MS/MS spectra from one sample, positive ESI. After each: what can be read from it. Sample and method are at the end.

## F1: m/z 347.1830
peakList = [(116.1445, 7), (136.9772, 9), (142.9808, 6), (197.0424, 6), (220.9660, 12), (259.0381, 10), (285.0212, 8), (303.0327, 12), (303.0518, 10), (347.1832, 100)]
Small ions: 116.1445 C7H18N+. tR 30 s.

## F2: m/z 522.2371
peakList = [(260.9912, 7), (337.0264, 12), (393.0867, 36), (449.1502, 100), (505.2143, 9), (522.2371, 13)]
Not annotated. tR 57 s.

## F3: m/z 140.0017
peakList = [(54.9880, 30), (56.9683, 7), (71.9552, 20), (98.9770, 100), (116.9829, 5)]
Likely inorganic or metal-containing ion. tR 58 s.

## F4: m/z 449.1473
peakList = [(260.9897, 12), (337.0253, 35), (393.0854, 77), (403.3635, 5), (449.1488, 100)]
Ranked ion formulas (unconfirmed): C21H26N2O7P+ (70% of fragment height). Losses from the precursor: C4H8 to 393.0854. tR 56 s.

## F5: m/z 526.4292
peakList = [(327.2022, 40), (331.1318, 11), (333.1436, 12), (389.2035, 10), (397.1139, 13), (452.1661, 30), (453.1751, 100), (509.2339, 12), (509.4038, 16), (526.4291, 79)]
Losses from the precursor: NH3 to 509.4038. tR 57 s.

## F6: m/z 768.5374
peakList = [(376.2587, 100), (393.2854, 77), (751.5084, 16, "C42H67N6O6+"), (768.5348, 18, "precursor")]
Tentatively CC(C)(C)C(=O)Nc1cc(NC(=O)C(C)(C)C)cc(NC(=O)C(C)(C)C)c1 (C21H33N3O3, [2M+NH4]+). Class: Benzene and substituted derivatives. Another ion of the same compound would help confirm this. tR 36 s.

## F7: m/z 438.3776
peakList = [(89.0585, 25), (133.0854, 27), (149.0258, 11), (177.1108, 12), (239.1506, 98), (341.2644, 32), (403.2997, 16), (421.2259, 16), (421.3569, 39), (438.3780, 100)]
Best ion formula, uncertain: C23H52NO6+. tR 56 s.

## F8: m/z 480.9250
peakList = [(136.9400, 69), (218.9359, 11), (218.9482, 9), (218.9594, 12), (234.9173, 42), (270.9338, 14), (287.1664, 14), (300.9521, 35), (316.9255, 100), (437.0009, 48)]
Likely inorganic or metal-containing ion. tR 29 s.

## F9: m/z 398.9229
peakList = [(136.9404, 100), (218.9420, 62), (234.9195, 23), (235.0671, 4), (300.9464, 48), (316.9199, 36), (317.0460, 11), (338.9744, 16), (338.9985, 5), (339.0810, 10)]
Likely inorganic or metal-containing ion. tR 28 s.

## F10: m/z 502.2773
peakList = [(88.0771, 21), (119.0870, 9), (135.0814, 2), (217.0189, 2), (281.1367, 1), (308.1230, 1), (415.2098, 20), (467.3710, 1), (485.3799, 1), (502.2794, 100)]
Small ions: 135.0814 C9H11O+, 88.0771 C4H10NO+. tR 45 s.

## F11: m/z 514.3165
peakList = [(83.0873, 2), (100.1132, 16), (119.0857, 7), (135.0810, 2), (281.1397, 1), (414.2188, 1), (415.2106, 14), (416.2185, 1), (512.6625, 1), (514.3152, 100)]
Ranked ion formulas (unconfirmed): C30H44NO6+ (87% of fragment height). Small ions: 119.0857 C9H11+, 100.1132 C6H14N+. tR 38 s.

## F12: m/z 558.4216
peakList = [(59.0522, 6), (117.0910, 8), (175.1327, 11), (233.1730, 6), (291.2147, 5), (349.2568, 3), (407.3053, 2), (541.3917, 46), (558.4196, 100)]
Best ion formula, uncertain: C27H60NO10+. The call may need more than this one scan. tR 34 s.

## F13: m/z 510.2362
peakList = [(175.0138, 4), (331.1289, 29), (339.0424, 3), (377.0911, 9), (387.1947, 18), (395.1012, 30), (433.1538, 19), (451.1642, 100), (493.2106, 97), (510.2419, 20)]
Losses from the precursor: NH3 to 493.2106, C3H9N to 451.1642. tR 52 s.

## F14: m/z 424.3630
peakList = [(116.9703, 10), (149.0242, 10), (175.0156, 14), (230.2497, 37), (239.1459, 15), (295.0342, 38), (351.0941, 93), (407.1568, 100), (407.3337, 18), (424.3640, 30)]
Best ion formula, uncertain: C22H50NO6+. The call may need more than this one scan. Much of the strong signal is not assigned to this ion. tR 53 s.

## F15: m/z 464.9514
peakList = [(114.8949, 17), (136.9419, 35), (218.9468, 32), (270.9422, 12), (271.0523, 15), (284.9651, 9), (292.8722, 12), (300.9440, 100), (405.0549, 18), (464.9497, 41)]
Likely inorganic or metal-containing ion. A better scan would help confirm this. tR 29 s.

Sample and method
Organism or sample type: Homo sapiens
Study design: Plasma from patients with treatment-resistant depression undergoing electroconvulsive therapy was profiled by untargeted LC-MS. Samples were taken before the first ECT treatment and about 3 weeks later, before the tenth treatment, to look for biomarkers of treatment response.
Sample metadata: material: blood plasma; method: QTOF positive mode; time: about 3 weeks, before tenth ECT; clinical group: treatment-resistant depression; treatment: electroconvulsive therapy
Dataset: Metabolomics Workbench ST000775 - GNPS - Michigan Biomarkers for Refractory Depression (Bluebird) metabolomics pilot study
Keywords: Metabolomics Workbench, ST000775, MS analysis
